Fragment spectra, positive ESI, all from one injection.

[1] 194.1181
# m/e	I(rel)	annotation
58.0656	15	C3H8N+ (C8H8O2 lost)
75.0183	2
78.8796	2
89.0598	11
107.0494	4	C7H7O+ (C4H9NO lost)
107.0860	3	C8H11+ (C3H5NO2 lost)
109.9591	3
115.0500	2
125.0705	2
125.9644	4
126.9724	3
130.0172	4
131.9514	3
132.9643	3
135.0444	44	C8H7O2+ (C3H9N lost)
135.1172	12	C10H15+ (CHNO2 lost)
136.0480	5
137.0968	3	C9H13O+ (C2H3NO lost)
138.0997	3
140.9521	2
149.0602	4	C9H9O2+ (C2H7N lost)
149.9616	5
170.9729	3
172.9776	5
194.1182	100	precursor
Which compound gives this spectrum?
Tentative composition C11H16NO2+. It comes off at 3.8 min.
Possible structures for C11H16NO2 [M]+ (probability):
  0.47 (3-carboxyphenyl)methyl-trimethylazanium, C[N+](C)(C)Cc1cccc(C(=O)O)c1
  0.05 (4-carboxyphenyl)methyl-trimethylazanium, C[N+](C)(C)Cc1ccc(C(=O)O)cc1
  0.48 not listed

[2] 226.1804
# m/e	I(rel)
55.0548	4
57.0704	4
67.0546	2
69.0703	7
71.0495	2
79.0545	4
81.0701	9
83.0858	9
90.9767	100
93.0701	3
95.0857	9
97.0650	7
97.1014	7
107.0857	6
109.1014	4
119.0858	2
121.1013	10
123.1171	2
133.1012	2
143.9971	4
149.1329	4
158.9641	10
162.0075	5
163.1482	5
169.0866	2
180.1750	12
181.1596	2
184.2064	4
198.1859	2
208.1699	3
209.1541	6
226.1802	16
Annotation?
Tentative composition C13H24NO2+. Much of the strong signal is not assigned to this ion. It comes off at 3.8 min.

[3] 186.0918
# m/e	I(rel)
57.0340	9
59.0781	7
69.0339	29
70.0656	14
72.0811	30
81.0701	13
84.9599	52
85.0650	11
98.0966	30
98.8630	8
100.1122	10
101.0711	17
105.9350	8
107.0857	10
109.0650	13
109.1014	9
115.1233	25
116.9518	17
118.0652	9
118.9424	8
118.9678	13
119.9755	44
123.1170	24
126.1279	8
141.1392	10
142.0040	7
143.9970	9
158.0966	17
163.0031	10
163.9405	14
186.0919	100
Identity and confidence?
Tentative composition C12H12NO+. This spectrum alone may not be enough to confirm it. It comes off at 3.8 min.

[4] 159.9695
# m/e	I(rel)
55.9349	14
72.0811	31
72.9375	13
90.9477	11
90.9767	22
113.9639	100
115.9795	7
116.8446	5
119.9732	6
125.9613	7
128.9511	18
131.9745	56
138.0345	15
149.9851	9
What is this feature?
Reads as inorganic or metal-containing ion. It comes off at 3.9 min.

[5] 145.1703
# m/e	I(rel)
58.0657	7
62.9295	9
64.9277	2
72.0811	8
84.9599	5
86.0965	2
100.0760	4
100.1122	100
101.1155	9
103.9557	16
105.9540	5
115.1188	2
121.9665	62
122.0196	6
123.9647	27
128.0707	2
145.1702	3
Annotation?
Likely formula C8H20N2 ([M+H]+, ion C8H21N2+). Much of the strong signal is not assigned to this ion. It comes off at 3.9 min.

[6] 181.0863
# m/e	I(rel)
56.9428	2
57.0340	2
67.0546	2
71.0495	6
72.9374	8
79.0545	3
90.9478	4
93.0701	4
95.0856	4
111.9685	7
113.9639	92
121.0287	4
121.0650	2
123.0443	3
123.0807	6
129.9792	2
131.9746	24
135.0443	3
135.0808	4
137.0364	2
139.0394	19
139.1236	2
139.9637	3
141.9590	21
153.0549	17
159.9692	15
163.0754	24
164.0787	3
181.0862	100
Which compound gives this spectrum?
Tentative composition C10H13O3+. It comes off at 3.9 min.

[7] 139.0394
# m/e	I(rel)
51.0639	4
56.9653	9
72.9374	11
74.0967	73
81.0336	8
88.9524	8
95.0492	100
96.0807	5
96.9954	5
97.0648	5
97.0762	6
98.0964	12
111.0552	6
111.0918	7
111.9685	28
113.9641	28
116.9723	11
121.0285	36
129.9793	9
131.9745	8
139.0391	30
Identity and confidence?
Likely formula C7H6O3 ([M+H]+, ion C7H7O3+). It comes off at 4.0 min.

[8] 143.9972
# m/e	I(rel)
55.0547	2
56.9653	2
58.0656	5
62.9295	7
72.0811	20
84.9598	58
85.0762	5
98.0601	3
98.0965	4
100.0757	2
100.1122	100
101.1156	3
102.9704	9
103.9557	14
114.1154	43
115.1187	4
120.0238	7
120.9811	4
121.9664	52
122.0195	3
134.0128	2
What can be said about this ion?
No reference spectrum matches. No confident formula. It comes off at 4.0 min.
